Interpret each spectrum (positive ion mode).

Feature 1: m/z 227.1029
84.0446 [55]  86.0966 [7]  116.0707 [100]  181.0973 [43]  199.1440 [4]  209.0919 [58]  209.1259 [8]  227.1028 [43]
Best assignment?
[M+H]+ of C10H14N2O4; a weak lead is PyroGlu-Pro, O=C1CCC(C(=O)N2CCCC2C(=O)O)N1 or something close to it. Class: Carboxylic acids and derivatives. Estimated probability 0.53. Observed at 0.7 min.
Candidates for C10H14N2O4 [M+H]+, with the chance of each: PyroGlu-Pro, O=C1CCC(C(=O)N2CCCC2C(=O)O)N1: 0.53 | CC1=NC(C(=O)N2CCCC2C(=O)O)CO1: 0.05 | Cyclo(Pro-Glu), O=C(O)CCC1NC(=O)C2CCCN2C1=O: 0.03 | other: 0.39
Peak formulas, by exact mass: m/z 227.1028 C10H15N2O4+ (precursor) | m/z 209.0919 C10H13N2O3+ loss of H2O | m/z 181.0973 C9H13N2O2+ loss of CH2O2 | m/z 116.0707 C5H10NO2+ | m/z 86.0966 C5H12N+ | m/z 84.0446 C4H6NO+

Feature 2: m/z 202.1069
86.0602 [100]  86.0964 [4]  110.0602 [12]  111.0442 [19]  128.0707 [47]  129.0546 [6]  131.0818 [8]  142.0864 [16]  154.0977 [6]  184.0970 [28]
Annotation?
Ion formula probably C9H16NO4+. This scan alone may not settle the call. Estimated probability 0.66. Observed at 0.7 min.
Peak formulas, by exact mass: m/z 184.0970 C9H14NO3+ loss of H2O | m/z 142.0864 C7H12NO2+ loss of C2H4O2 | m/z 129.0546 C6H9O3+ loss of C3H7NO | m/z 128.0707 C6H10NO2+ loss of C3H6O2 | m/z 111.0442 C6H7O2+ loss of C3H9NO2 | m/z 110.0602 C6H8NO+ loss of C3H8O3 | m/z 86.0964 C5H12N+ | m/z 86.0602 C4H8NO+

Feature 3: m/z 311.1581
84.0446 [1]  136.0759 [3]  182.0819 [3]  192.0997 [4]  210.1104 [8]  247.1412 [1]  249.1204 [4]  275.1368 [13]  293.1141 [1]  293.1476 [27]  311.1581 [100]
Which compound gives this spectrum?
Ion formula probably C13H24N2NaO5+. Estimated probability 0.57. Observed at 0.9 min.
Peak formulas, by exact mass: m/z 311.1581 C13H24N2NaO5+ (precursor) | m/z 293.1476 C13H22N2NaO4+ loss of H2O | m/z 249.1204 C11H18N2NaO3+ loss of C2H6O2 | m/z 247.1412 C12H20N2NaO2+ loss of CH2O2 + H2O | m/z 210.1104 C9H17NNaO3+ | m/z 192.0997 C9H15NNaO2+ | m/z 182.0819 C9H12NO3+ | m/z 136.0759 C8H10NO+ | m/z 84.0446 C4H6NO+

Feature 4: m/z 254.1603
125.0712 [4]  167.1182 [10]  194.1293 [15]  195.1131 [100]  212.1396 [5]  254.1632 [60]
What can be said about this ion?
[M+H]+ of C11H19N5O2; a weak lead is Verpacamide A, NC(N)=NCCCC1NC(=O)C2CCCN2C1=O or something close to it. Class: Carboxylic acids and derivatives. Estimated probability 0.59. Observed at 0.7 min.
Candidates for C11H19N5O2 [M+H]+, with the chance of each: Verpacamide A, NC(N)=NCCCC1NC(=O)C2CCCN2C1=O: 0.59 | other: 0.41
Peak formulas, by exact mass: m/z 254.1632 C11H20N5O2+ (precursor) | m/z 212.1396 C10H18N3O2+ loss of CH2N2 | m/z 195.1131 C10H15N2O2+ loss of CH5N3 | m/z 194.1293 C10H16N3O+ loss of CH4N2O | m/z 167.1182 C9H15N2O+ loss of C2H5N3O | m/z 125.0712 C6H9N2O+

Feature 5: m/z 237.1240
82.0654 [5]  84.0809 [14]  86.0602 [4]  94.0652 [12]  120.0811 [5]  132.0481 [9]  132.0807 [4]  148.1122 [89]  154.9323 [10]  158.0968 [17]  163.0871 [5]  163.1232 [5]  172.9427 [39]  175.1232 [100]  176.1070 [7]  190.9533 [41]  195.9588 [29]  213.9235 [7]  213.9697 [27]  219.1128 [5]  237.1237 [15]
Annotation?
Ion formula C12H17N2O3+; adduct and structure open. This scan alone may not settle the call. Estimated probability 0.95. Observed at 0.9 min.
Candidates for C12H17N2O3 [M]+, with the chance of each: NC(=O)c1ccc[n+](CCCCCC(=O)O)c1 (in silico): 0.10 | other: 0.90
Peak formulas, by exact mass: m/z 237.1237 C12H17N2O3+ (precursor) | m/z 219.1128 C12H15N2O2+ loss of H2O | m/z 176.1070 C11H14NO+ loss of CH3NO2 | m/z 175.1232 C11H15N2+ loss of CH2O3 | m/z 163.1232 C10H15N2+ loss of C2H2O3 | m/z 163.0871 C9H11N2O+ loss of C3H6O2 | m/z 158.0968 C11H12N+ loss of CH5NO3 | m/z 148.1122 C10H14N+ loss of C2H3NO3 | m/z 132.0807 C9H10N+ | m/z 120.0811 C8H10N+ | m/z 94.0652 C6H8N+ | m/z 86.0602 C4H8NO+ | m/z 84.0809 C5H10N+ | m/z 82.0654 C5H8N+

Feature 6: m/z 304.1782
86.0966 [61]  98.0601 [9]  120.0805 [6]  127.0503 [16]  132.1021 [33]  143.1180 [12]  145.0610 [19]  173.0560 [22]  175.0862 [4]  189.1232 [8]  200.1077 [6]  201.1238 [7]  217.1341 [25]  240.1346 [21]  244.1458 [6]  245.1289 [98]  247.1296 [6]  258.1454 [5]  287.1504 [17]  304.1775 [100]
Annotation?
Likely N=C(N)NCCCC1NC(=O)C(Cc2ccccc2)NC1=O or a close isomer (C15H21N5O2, [M+H]+). Estimated probability 0.72. Observed at 0.9 min.
Candidates for C15H21N5O2 [M+H]+, with the chance of each: N=C(N)NCCCC1NC(=O)C(Cc2ccccc2)NC1=O: 0.72 | other: 0.28
Peak formulas, by exact mass: m/z 304.1775 C15H22N5O2+ (precursor) | m/z 287.1504 C15H19N4O2+ loss of NH3 | m/z 245.1289 C14H17N2O2+ loss of CH5N3 | m/z 244.1458 C14H18N3O+ loss of CH4N2O | m/z 217.1341 C13H17N2O+ loss of C2H5N3O | m/z 200.1077 C13H14NO+ | m/z 175.0862 C10H11N2O+ | m/z 143.1180 C7H15N2O+ | m/z 132.1021 C6H14NO2+ | m/z 127.0503 C5H7N2O2+ | m/z 120.0805 C8H10N+ | m/z 98.0601 C5H8NO+ | m/z 86.0966 C5H12N+

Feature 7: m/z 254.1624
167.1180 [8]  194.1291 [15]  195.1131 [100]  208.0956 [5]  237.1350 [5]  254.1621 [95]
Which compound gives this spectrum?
[M+H]+ of C11H19N5O2; a weak lead is Verpacamide A, NC(N)=NCCCC1NC(=O)C2CCCN2C1=O or something close to it. Class: Carboxylic acids and derivatives. Estimated probability 0.59. Observed at 0.6 min.
Candidates for C11H19N5O2 [M+H]+, with the chance of each: Verpacamide A, NC(N)=NCCCC1NC(=O)C2CCCN2C1=O: 0.59 | other: 0.41
Peak formulas, by exact mass: m/z 254.1621 C11H20N5O2+ (precursor) | m/z 237.1350 C11H17N4O2+ loss of NH3 | m/z 195.1131 C10H15N2O2+ loss of CH5N3 | m/z 194.1291 C10H16N3O+ loss of CH4N2O | m/z 167.1180 C9H15N2O+ loss of C2H5N3O

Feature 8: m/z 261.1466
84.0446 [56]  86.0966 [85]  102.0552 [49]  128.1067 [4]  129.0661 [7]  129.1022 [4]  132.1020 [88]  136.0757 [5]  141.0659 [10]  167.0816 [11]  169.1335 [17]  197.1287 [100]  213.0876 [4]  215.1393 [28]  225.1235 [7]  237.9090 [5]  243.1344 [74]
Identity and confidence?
[M+H]+ of C11H20N2O5; a weak lead is Glu-Leu, CC(C)CC(NC(=O)C(N)CCC(=O)O)C(=O)O or something close to it. Estimated probability 0.52. Observed at 0.9 min.
Candidates for C11H20N2O5 [M+H]+, with the chance of each: Glu-Leu, CC(C)CC(NC(=O)C(N)CCC(=O)O)C(=O)O: 0.41 | other: 0.59
Peak formulas, by exact mass: m/z 243.1344 C11H19N2O4+ loss of H2O | m/z 225.1235 C11H17N2O3+ loss of 2 H2O | m/z 215.1393 C10H19N2O3+ loss of CH2O2 | m/z 213.0876 C9H13N2O4+ loss of C2H8O | m/z 197.1287 C10H17N2O2+ loss of CH2O2 + H2O | m/z 169.1335 C9H17N2O+ loss of C2H4O4 | m/z 167.0816 C8H11N2O2+ loss of C3H10O3 | m/z 141.0659 C6H9N2O2+ | m/z 136.0757 C8H10NO+ | m/z 132.1020 C6H14NO2+ | m/z 129.1022 C6H13N2O+ | m/z 129.0661 C5H9N2O2+ | m/z 128.1067 C7H14NO+ | m/z 102.0552 C4H8NO2+ | m/z 86.0966 C5H12N+ | m/z 84.0446 C4H6NO+

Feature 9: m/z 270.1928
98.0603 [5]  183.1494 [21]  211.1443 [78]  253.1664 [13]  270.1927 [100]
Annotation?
[M+H]+ of C12H23N5O2; a weak lead is cyclo(L-Leu-Arg), CC(C)CC1NC(=O)C(CCCNC(=N)N)NC1=O or something close to it. Class: Carboxylic acids and derivatives. Estimated probability 0.51. Observed at 0.7 min.
Candidates for C12H23N5O2 [M+H]+, with the chance of each: cyclo(L-Leu-Arg), CC(C)CC1NC(=O)C(CCCNC(=N)N)NC1=O: 0.36 | CCC(C)C1NC(=O)C(CCCNC(=N)N)NC1=O (in silico): 0.08 | other: 0.56
Peak formulas, by exact mass: m/z 270.1927 C12H24N5O2+ (precursor) | m/z 253.1664 C12H21N4O2+ loss of NH3 | m/z 211.1443 C11H19N2O2+ loss of CH5N3 | m/z 183.1494 C10H19N2O+ loss of C2H5N3O | m/z 98.0603 C5H8NO+

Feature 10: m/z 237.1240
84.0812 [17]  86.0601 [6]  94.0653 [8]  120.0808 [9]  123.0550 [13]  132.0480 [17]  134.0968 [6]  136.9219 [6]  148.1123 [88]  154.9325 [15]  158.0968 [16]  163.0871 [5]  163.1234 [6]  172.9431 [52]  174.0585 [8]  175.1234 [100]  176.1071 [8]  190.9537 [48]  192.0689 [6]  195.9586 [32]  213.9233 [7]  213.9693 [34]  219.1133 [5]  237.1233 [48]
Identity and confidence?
Ion formula C12H17N2O3+; adduct and structure open. This scan alone may not settle the call. Estimated probability 0.97. Observed at 0.8 min.
Candidates for C12H17N2O3 [M]+, with the chance of each: NC(=O)c1ccc[n+](CCCCCC(=O)O)c1 (in silico): 0.11 | other: 0.89
Peak formulas, by exact mass: m/z 237.1233 C12H17N2O3+ (precursor) | m/z 219.1133 C12H15N2O2+ loss of H2O | m/z 176.1071 C11H14NO+ loss of CH3NO2 | m/z 175.1234 C11H15N2+ loss of CH2O3 | m/z 163.1234 C10H15N2+ loss of C2H2O3 | m/z 163.0871 C9H11N2O+ loss of C3H6O2 | m/z 158.0968 C11H12N+ loss of CH5NO3 | m/z 148.1123 C10H14N+ loss of C2H3NO3 | m/z 134.0968 C9H12N+ | m/z 123.0550 C6H7N2O+ | m/z 120.0808 C8H10N+ | m/z 94.0653 C6H8N+ | m/z 86.0601 C4H8NO+ | m/z 84.0812 C5H10N+

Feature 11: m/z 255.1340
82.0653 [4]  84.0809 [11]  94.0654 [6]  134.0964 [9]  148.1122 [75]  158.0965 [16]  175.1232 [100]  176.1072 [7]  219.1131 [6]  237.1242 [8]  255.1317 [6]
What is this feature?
Tentatively pyrraline, NC(CCCCn1c(C=O)ccc1CO)C(=O)O (C12H18N2O4, [M+H]+). Estimated probability 0.70. Observed at 0.9 min.
Candidates for C12H18N2O4 [M+H]+, with the chance of each: pyrraline, NC(CCCCn1c(C=O)ccc1CO)C(=O)O: 0.70 | NC(CCCCc1cc(CO)[nH]c1C=O)C(=O)O: 0.04 | other: 0.26
Peak formulas, by exact mass: m/z 255.1317 C12H19N2O4+ (precursor) | m/z 237.1242 C12H17N2O3+ loss of H2O | m/z 219.1131 C12H15N2O2+ loss of 2 H2O | m/z 176.1072 C11H14NO+ loss of CH5NO3 | m/z 175.1232 C11H15N2+ loss of CH4O4 | m/z 158.0965 C11H12N+ loss of CH7NO4 | m/z 148.1122 C10H14N+ | m/z 134.0964 C9H12N+ | m/z 94.0654 C6H8N+ | m/z 84.0809 C5H10N+ | m/z 82.0653 C5H8N+

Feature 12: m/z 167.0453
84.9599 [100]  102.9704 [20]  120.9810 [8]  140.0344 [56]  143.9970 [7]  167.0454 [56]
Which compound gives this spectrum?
Likely formula C7H6N2O3 ([M+H]+, ion C7H7N2O3+). Some main peaks are unassigned, so the spectrum may be mixed. Observed at 0.8 min.

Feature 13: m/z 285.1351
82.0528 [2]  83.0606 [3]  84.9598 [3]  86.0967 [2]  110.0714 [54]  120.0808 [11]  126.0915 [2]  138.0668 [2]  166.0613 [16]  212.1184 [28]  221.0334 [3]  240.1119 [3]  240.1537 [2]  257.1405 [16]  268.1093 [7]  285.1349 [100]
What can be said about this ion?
Likely CYCLO(-HIS-PHE), O=C1NC(Cc2cnc[nH]2)C(=O)NC1Cc1ccccc1 or a close isomer (C15H16N4O2, [M+H]+). Estimated probability 0.71. Observed at 0.9 min.
Candidates, with the chance of each: CYCLO(-HIS-PHE), O=C1NC(Cc2cnc[nH]2)C(=O)NC1Cc1ccccc1 as [M+H]+: 0.71 | Phe-his, NC(Cc1ccccc1)C(=O)NC(Cc1cnc[nH]1)C(=O)O as [M+H-H2O]+: 0.09 | other: 0.20
Peak formulas, by exact mass: m/z 285.1349 C15H17N4O2+ (precursor) | m/z 268.1093 C15H14N3O2+ loss of NH3 | m/z 257.1405 C14H17N4O+ loss of CO | m/z 240.1119 C14H14N3O+ loss of CH3NO | m/z 212.1184 C13H14N3+ loss of C2H3NO2 | m/z 166.0613 C7H8N3O2+ | m/z 138.0668 C6H8N3O+ | m/z 126.0915 C7H12NO+ | m/z 120.0808 C8H10N+ | m/z 110.0714 C5H8N3+ | m/z 86.0967 C5H12N+ | m/z 83.0606 C4H7N2+

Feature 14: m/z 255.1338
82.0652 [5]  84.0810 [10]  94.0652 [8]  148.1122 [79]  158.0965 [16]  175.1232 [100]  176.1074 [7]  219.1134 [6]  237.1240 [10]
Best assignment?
[M+H]+ of C12H18N2O4, probably pyrraline, NC(CCCCn1c(C=O)ccc1CO)C(=O)O. Estimated probability 0.70. Observed at 0.8 min.
Candidates for C12H18N2O4 [M+H]+, with the chance of each: pyrraline, NC(CCCCn1c(C=O)ccc1CO)C(=O)O: 0.70 | NC(CCCCc1cc(CO)[nH]c1C=O)C(=O)O: 0.04 | other: 0.26
Peak formulas, by exact mass: m/z 237.1240 C12H17N2O3+ loss of H2O | m/z 219.1134 C12H15N2O2+ loss of 2 H2O | m/z 176.1074 C11H14NO+ loss of CH5NO3 | m/z 175.1232 C11H15N2+ loss of CH4O4 | m/z 158.0965 C11H12N+ loss of CH7NO4 | m/z 148.1122 C10H14N+ | m/z 94.0652 C6H8N+ | m/z 84.0810 C5H10N+ | m/z 82.0652 C5H8N+

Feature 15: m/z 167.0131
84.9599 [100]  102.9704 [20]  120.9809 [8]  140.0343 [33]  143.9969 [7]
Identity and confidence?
Probably not a sample metabolite as such: calcium adduct ion, CaC5H7N2O2+. This scan alone may not settle the call. Estimated probability 0.84. Observed at 0.9 min.

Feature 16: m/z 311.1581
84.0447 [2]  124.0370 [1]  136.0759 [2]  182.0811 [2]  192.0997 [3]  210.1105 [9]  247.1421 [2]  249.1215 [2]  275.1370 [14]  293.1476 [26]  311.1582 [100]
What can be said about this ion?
Ion formula probably C13H24N2NaO5+. Estimated probability 0.57. Observed at 0.8 min.
Peak formulas, by exact mass: m/z 311.1582 C13H24N2NaO5+ (precursor) | m/z 293.1476 C13H22N2NaO4+ loss of H2O | m/z 249.1215 C11H18N2NaO3+ loss of C2H6O2 | m/z 247.1421 C12H20N2NaO2+ loss of CH2O2 + H2O | m/z 210.1105 C9H17NNaO3+ | m/z 192.0997 C9H15NNaO2+ | m/z 182.0811 C9H12NO3+ | m/z 136.0759 C8H10NO+ | m/z 124.0370 C4H7NNaO2+ | m/z 84.0447 C4H6NO+

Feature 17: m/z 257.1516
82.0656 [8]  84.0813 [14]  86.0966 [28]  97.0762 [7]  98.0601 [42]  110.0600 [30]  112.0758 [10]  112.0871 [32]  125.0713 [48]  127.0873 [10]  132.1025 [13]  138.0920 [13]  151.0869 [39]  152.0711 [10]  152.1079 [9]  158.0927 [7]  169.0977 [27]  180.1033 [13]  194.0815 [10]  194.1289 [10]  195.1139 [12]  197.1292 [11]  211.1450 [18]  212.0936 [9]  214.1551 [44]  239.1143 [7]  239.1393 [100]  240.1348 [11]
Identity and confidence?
Ion formula probably C12H21N2O4+. This ion alone may not settle the call. Estimated probability 0.62. Observed at 0.7 min.
Peak formulas, by exact mass: m/z 239.1393 C12H19N2O3+ loss of H2O | m/z 211.1450 C11H19N2O2+ loss of CH2O2 | m/z 197.1292 C10H17N2O2+ loss of C2H4O2 | m/z 195.1139 C10H15N2O2+ loss of C2H6O2 | m/z 194.0815 C10H12NO3+ loss of C2H9NO | m/z 180.1033 C10H14NO2+ loss of C2H7NO2 | m/z 169.0977 C8H13N2O2+ loss of C4H8O2 | m/z 152.1079 C9H14NO+ | m/z 152.0711 C8H10NO2+ | m/z 151.0869 C8H11N2O+ | m/z 138.0920 C8H12NO+ | m/z 132.1025 C6H14NO2+ | m/z 127.0873 C6H11N2O+ | m/z 125.0713 C6H9N2O+ | m/z 112.0758 C6H10NO+ | m/z 110.0600 C6H8NO+ | m/z 98.0601 C5H8NO+ | m/z 97.0762 C5H9N2+ | m/z 86.0966 C5H12N+ | m/z 84.0813 C5H10N+ | m/z 82.0656 C5H8N+

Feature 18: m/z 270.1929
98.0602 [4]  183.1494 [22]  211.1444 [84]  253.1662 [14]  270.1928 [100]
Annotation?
[M+H]+ of C12H23N5O2; a weak lead is cyclo(L-Leu-Arg), CC(C)CC1NC(=O)C(CCCNC(=N)N)NC1=O or something close to it. Class: Carboxylic acids and derivatives. Estimated probability 0.51. Observed at 0.9 min.
Candidates for C12H23N5O2 [M+H]+, with the chance of each: cyclo(L-Leu-Arg), CC(C)CC1NC(=O)C(CCCNC(=N)N)NC1=O: 0.36 | CCC(C)C1NC(=O)C(CCCNC(=N)N)NC1=O (in silico): 0.08 | other: 0.56
Peak formulas, by exact mass: m/z 270.1928 C12H24N5O2+ (precursor) | m/z 253.1662 C12H21N4O2+ loss of NH3 | m/z 211.1444 C11H19N2O2+ loss of CH5N3 | m/z 183.1494 C10H19N2O+ loss of C2H5N3O | m/z 98.0602 C5H8NO+

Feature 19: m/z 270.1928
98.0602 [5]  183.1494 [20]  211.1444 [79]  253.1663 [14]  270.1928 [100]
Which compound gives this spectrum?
[M+H]+ of C12H23N5O2; a weak lead is cyclo(L-Leu-Arg), CC(C)CC1NC(=O)C(CCCNC(=N)N)NC1=O or something close to it. Estimated probability 0.51. Observed at 0.8 min.
Candidates for C12H23N5O2 [M+H]+, with the chance of each: cyclo(L-Leu-Arg), CC(C)CC1NC(=O)C(CCCNC(=N)N)NC1=O: 0.36 | CCC(C)C1NC(=O)C(CCCNC(=N)N)NC1=O (in silico): 0.08 | other: 0.56
Peak formulas, by exact mass: m/z 270.1928 C12H24N5O2+ (precursor) | m/z 253.1663 C12H21N4O2+ loss of NH3 | m/z 211.1444 C11H19N2O2+ loss of CH5N3 | m/z 183.1494 C10H19N2O+ loss of C2H5N3O | m/z 98.0602 C5H8NO+

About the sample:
Species: Bacillus subtilis
MS platform: Q Exactive
Study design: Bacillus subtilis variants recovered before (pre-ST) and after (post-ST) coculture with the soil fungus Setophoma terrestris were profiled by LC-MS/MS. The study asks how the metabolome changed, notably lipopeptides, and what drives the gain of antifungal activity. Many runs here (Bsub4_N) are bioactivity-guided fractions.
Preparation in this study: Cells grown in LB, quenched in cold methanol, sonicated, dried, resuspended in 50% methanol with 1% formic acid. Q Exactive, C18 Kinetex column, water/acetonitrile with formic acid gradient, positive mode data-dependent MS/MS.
Study: Bacillus-Fungus interaction IV
Tags: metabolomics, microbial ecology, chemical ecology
